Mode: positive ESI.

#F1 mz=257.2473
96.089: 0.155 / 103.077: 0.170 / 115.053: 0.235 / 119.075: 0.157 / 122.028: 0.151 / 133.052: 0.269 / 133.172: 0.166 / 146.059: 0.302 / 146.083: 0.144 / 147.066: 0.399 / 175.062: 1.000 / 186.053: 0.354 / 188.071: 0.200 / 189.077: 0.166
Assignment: Ion formula probably C16H33O2+. Some main peaks are unassigned, so the spectrum may be mixed. RT = 8.9 min

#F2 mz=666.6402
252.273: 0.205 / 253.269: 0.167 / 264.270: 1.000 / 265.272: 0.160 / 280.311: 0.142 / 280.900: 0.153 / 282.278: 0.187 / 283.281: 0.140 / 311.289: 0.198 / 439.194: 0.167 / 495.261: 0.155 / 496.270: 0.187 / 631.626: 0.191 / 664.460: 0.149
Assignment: Probably Cer 42:1;O3, C42H83NO4, as [M+H]+. Some main peaks are unassigned, so the spectrum may be mixed. RT = 9.1 min

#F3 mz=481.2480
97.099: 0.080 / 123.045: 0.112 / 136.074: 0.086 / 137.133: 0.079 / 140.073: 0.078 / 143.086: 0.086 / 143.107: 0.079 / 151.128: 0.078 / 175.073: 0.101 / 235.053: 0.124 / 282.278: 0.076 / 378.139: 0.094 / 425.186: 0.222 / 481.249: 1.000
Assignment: Mass differences fit C4H8 to 425.186. Small ions: 143.086 C11H11+, 137.133 C10H17+. No formula scored well. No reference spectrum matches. RT = 9.1 min

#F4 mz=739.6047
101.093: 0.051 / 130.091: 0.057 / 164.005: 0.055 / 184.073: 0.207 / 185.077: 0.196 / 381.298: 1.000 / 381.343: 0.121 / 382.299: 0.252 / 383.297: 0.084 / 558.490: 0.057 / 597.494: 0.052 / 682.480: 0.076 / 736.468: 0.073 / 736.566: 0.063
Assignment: Ion formula C42H84NaO8+; adduct and structure open. This scan alone may not settle the call. Estimated probability 0.94. RT = 9.2 min

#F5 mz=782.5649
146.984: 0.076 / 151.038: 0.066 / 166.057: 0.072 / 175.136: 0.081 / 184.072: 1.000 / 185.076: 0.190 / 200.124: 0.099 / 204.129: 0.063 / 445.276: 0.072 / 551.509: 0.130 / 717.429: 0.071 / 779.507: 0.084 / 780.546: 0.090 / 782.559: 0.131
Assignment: Probably PC 36:4, C44H80NO8P, as [M+H]+. Estimated probability 0.74. RT = 9.3 min

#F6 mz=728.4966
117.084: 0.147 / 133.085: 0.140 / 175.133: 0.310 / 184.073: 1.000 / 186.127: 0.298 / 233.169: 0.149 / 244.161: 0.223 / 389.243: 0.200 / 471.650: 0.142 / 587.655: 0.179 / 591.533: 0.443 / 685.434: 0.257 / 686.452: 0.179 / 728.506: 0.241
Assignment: Mass differences fit C3H6 to 686.452. No formula scored well. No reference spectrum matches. RT = 9.4 min

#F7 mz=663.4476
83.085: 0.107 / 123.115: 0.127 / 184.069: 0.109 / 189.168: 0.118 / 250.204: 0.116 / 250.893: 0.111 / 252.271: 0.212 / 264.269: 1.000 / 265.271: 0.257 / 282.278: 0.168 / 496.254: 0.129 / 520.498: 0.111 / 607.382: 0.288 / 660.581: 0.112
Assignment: Mass differences fit C4H8 to 607.382. Small ions: 83.085 C6H11+. No formula scored well. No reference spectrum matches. RT = 9.4 min

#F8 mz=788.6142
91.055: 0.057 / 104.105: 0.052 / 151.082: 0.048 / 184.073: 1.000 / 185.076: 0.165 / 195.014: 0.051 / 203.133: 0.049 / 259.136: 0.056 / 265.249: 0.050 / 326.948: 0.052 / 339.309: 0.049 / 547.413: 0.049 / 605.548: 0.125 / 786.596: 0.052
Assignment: Probably PC 36:1, C44H86NO8P, as [M+H]+. Estimated probability 0.74. RT = 9.5 min

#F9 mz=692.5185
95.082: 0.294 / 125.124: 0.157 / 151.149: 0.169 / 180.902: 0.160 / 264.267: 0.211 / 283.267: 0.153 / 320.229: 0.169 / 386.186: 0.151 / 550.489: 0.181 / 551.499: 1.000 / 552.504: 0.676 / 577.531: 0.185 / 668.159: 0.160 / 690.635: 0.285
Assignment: Mass differences fit C2H8NO4P to 551.499. C37H75NO8P+; most likely C37H74NO8P as [M+H]+. No structure assigned. RT = 9.5 min

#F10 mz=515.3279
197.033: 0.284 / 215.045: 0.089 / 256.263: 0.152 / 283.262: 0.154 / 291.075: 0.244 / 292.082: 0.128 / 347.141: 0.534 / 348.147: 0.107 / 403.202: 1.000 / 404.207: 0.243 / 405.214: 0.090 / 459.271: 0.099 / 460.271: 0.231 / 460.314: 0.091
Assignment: C31H48O4P+; most likely C31H47O4P as [M+H]+. No structure assigned. Estimated probability 0.83. RT = 9.5 min.
Ranked candidates for C31H47O4P [M+H]+: CC(=O)CP(=O)(Oc1ccc(C(C)(C)C)cc1C(C)(C)C)Oc1ccc(C(C)(C)C)cc1C(C)(C)C (in silico): 0.06 | CC(C)(C)c1cc2c(c(C(C)(C)C)c1)OP(=O)(O)Oc1c(cc(C(C)(C)C)cc1C(C)(C)C)CCC2: 0.06 | other: 0.88

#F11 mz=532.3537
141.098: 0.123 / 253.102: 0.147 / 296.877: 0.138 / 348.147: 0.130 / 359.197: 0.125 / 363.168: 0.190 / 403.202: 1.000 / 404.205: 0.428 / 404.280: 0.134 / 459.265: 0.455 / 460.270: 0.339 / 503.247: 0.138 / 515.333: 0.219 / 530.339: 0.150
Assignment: Ion formula probably C33H46N3O3+. This scan alone may not settle the call. Estimated probability 0.89. RT = 9.6 min

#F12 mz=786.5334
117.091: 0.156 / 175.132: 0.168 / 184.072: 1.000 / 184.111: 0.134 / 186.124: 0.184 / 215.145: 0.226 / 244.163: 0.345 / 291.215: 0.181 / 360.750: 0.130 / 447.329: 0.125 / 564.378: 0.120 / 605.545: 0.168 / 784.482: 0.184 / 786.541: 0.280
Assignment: No formula scored well. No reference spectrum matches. RT = 9.9 min

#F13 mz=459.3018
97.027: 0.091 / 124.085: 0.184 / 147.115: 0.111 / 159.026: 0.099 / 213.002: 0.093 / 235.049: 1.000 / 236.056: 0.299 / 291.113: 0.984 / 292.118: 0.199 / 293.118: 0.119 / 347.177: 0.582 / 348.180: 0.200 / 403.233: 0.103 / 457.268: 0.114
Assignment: Ion formula probably C30H39N2O2+. This ion alone may not settle the call. Estimated probability 0.83. RT = 9.9 min

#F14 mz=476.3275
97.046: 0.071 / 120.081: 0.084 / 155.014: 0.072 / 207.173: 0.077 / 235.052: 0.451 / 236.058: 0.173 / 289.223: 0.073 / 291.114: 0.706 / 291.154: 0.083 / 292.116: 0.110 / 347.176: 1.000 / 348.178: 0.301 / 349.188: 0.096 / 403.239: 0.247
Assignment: Ion formula probably C30H42N3O2+. Estimated probability 0.69. RT = 9.9 min

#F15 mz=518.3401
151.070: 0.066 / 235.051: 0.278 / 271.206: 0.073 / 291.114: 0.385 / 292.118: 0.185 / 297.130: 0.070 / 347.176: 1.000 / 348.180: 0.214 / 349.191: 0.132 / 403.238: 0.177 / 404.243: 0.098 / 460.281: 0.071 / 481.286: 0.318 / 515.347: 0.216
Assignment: C30H49NO4P+; most likely C30H45O4P as [M+NH4]+. No structure assigned. Estimated probability 0.75. RT = 9.9 min.
Ranked candidates for C30H45O4P [M+NH4]+: CC(=O)OP(Oc1ccc(C(C)(C)C)cc1C(C)(C)C)Oc1ccc(C(C)(C)C)cc1C(C)(C)C (in silico): 0.20 | other: 0.80

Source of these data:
Study organism: Homo sapiens
Instrument: maXis
Preparation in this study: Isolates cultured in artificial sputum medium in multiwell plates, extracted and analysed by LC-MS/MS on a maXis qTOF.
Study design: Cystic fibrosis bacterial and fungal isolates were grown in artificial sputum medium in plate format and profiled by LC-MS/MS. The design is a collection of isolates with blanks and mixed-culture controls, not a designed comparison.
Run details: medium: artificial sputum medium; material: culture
Study: CF Strains ASM Media
MassIVE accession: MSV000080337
